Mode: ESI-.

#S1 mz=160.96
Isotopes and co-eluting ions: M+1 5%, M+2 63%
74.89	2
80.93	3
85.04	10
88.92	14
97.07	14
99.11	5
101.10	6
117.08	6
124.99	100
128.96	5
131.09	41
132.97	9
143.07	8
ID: Ion formula probably C6H3Cl2O-. May be an in-source fragment. Retention time: 8.8 min. Energy setting: 35.

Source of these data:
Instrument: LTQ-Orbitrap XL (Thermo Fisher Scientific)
This injection: a blank or control run
Dataset: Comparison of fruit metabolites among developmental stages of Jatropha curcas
